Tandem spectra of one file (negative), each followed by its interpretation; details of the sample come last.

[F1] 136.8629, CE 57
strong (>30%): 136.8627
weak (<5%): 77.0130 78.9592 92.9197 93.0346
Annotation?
Reads as inorganic or metal-containing ion. RT = 488 s

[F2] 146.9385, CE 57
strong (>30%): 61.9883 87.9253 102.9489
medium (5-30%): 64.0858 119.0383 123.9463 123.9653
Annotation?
Reads as inorganic or metal-containing ion. RT = 487 s

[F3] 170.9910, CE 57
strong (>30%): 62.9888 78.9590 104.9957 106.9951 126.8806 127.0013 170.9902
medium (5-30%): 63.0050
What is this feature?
C4H2F3O4-; most likely C4H3F3O4 as [M-H]-. No structure assigned. RT = 498 s

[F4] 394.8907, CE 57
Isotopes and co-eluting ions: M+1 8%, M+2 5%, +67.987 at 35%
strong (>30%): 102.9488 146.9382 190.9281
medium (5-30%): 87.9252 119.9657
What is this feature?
Reads as inorganic or metal-containing ion. RT = 482 s

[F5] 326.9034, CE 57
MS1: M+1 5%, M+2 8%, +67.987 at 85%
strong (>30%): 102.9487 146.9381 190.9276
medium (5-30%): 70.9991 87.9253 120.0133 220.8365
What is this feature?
Reads as inorganic or metal-containing ion. RT = 483 s

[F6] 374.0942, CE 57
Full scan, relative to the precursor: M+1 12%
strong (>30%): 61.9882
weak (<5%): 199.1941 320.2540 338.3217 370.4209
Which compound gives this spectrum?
Ion formula probably C11H20NO13-. RT = 488 s

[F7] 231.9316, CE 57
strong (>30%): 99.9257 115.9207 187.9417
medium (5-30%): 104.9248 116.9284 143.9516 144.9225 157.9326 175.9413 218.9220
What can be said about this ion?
Reads as inorganic or metal-containing ion. RT = 492 s

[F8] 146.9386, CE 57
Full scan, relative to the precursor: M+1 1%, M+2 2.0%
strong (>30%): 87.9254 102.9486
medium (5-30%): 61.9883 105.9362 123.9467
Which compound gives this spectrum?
Reads as inorganic or metal-containing ion. RT = 481 s

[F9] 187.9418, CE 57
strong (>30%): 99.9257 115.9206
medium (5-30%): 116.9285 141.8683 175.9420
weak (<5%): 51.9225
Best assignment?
Reads as inorganic or metal-containing ion. RT = 499 s

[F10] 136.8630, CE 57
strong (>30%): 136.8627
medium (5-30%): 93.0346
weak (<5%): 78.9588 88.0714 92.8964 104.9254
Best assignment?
Reads as inorganic or metal-containing ion. This scan alone may not settle the call. RT = 497 s

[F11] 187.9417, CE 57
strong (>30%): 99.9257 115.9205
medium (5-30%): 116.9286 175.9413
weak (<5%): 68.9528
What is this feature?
Reads as inorganic or metal-containing ion. RT = 494 s

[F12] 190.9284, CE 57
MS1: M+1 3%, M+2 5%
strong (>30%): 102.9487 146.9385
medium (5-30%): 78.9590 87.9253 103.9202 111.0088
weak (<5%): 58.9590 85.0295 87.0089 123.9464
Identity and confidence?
Reads as inorganic or metal-containing ion. RT = 499 s

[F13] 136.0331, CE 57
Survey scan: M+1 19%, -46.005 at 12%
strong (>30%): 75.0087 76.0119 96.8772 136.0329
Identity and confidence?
Ion formula C4H7O5-; adduct and structure open. What was isolated is the M+1 isotope of that ion. RT = 488 s

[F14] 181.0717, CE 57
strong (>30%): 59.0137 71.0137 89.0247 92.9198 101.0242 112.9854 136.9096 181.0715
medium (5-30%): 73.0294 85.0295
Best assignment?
Ion formula C6H13O6-; adduct and structure open. Likely class: Organooxygen compounds. The spectrum may be mixed. RT = 487 s.
Peaks: 181.0715 precursor | 101.0242 C4H5O3- | 89.0247 C3H5O3- | 85.0295 C4H5O2- | 73.0294 C3H5O2- | 71.0137 C3H3O2- | 59.0137 C2H3O2-

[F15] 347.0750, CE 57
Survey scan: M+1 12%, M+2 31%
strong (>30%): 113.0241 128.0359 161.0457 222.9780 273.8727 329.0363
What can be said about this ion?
C11H20ClO10-; most likely C11H20O10 as [M+Cl]-. No structure assigned. This ion alone may not settle the call. RT = 490 s.
Peaks: 161.0457 C6H9O5- | 113.0241 C5H5O3-

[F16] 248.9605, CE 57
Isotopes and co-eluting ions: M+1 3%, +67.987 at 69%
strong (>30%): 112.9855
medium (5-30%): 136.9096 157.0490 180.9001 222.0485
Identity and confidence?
Reads as inorganic or metal-containing ion. RT = 488 s

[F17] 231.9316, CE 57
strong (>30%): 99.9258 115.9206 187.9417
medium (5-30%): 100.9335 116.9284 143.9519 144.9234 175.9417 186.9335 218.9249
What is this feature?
Reads as inorganic or metal-containing ion. RT = 496 s

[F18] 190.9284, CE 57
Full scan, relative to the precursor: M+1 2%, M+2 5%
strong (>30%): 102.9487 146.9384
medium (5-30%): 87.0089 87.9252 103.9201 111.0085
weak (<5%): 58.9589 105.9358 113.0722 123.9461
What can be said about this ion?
Reads as inorganic or metal-containing ion. RT = 494 s

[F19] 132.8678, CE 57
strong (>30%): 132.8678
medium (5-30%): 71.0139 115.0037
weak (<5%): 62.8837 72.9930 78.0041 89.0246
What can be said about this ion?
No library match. No formula scored well. The spectrum may be mixed. RT = 491 s

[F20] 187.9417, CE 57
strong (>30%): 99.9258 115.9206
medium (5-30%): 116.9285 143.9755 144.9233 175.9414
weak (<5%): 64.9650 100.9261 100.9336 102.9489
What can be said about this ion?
Reads as inorganic or metal-containing ion. RT = 487 s

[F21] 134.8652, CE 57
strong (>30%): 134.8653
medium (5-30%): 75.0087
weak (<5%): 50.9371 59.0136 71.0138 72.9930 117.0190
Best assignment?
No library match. No formula scored well. The spectrum may be mixed. RT = 491 s

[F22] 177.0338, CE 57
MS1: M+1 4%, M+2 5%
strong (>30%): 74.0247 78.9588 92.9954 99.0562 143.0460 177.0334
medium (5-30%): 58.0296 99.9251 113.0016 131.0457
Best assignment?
[M-H]- of C5H10N2O3S; probably Cys-gly, NC(CS)C(=O)NCC(=O)O or a near isomer. RT = 497 s.
Peaks: 177.0334 precursor | 143.0460 C5H7N2O3- | 131.0457 C4H7N2O3- | 99.0562 C4H7N2O- | 74.0247 C2H4NO2- | 58.0296 C2H4NO-
Possible structures for C5H10N2O3S [M-H]- (probability): 0.44 Cys-gly, NC(CS)C(=O)NCC(=O)O | 0.56 something else

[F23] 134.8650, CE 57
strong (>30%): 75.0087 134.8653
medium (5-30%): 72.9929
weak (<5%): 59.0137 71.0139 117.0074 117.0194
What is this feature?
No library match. No formula scored well. The spectrum may be mixed. RT = 496 s

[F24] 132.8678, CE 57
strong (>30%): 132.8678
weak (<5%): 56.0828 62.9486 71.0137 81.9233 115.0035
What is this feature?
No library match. No formula scored well. RT = 481 s

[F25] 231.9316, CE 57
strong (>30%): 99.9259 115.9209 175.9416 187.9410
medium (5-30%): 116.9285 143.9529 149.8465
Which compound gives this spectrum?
Reads as inorganic or metal-containing ion. RT = 483 s

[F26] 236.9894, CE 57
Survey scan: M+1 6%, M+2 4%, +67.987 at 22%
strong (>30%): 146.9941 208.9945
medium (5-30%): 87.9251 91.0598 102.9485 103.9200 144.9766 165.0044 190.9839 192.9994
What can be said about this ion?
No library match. Formula candidates: C7H9O5S2-, score 0.77. If C7H9O5S2-: fragment formulas: 208.9945 C6H9O4S2-, 192.9994 C6H9O3S2-, 190.9839 C6H7O3S2-, 165.0044 C5H9O2S2-, 146.9941 C5H7OS2-. Losses from the precursor: CO to 208.9945, CO2 to 192.9994, CH2O2 to 190.9839. RT = 489 s

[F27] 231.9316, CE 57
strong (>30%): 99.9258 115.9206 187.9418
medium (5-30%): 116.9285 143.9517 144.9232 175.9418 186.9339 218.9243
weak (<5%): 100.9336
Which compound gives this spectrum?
Reads as inorganic or metal-containing ion. RT = 488 s

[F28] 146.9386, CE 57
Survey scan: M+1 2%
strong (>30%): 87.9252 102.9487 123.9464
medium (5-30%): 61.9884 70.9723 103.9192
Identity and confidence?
Reads as inorganic or metal-containing ion. RT = 501 s

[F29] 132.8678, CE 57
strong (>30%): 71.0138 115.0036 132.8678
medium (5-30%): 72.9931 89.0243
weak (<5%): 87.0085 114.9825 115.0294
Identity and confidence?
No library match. No formula scored well. The spectrum may be mixed. RT = 495 s

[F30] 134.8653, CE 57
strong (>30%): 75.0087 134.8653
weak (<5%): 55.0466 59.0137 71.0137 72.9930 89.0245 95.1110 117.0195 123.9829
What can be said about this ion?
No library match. No formula scored well. The spectrum may be mixed. RT = 482 s

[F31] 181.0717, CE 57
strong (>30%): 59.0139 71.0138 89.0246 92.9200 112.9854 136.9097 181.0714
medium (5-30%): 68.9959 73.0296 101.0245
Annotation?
Ion formula C6H13O6-; adduct and structure open. Much of the strong signal is not assigned to this ion. The spectrum may be mixed. RT = 482 s

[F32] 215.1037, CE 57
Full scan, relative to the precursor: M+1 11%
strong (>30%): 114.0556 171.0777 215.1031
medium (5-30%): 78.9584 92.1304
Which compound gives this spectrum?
[M-H]- of C9H16N2O4; probably H-thr-pro-oh, CC(O)C(N)C(=O)N1CCCC1C(=O)O or a near isomer. RT = 494 s.
Peaks: 215.1031 precursor | 171.0777 C7H11N2O3- | 114.0556 C5H8NO2-
Possible structures for C9H16N2O4 [M-H]- (probability): 0.80 H-thr-pro-oh, CC(O)C(N)C(=O)N1CCCC1C(=O)O | 0.04 CC(O)C(N)C(=O)OC(=O)C1CCCN1 | 0.16 something else

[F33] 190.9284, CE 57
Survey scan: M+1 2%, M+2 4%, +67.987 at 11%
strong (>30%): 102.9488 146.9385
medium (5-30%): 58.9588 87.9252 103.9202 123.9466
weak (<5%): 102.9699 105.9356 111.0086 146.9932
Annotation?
Reads as inorganic or metal-containing ion. RT = 490 s

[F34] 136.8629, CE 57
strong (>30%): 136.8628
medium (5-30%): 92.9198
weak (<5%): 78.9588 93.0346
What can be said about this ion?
Reads as inorganic or metal-containing ion. RT = 492 s

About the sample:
Species: Homo sapiens; Rickettsia parkeri
Acquired on: Thermo Q Exactive HF hybrid Orbitrap
Treatment: Rickettsia parkeri infection
Time: 4 days
Strain: A549
Material: A549 cells
Sample metadata: genotype: Rickettsia parkeri & human
Data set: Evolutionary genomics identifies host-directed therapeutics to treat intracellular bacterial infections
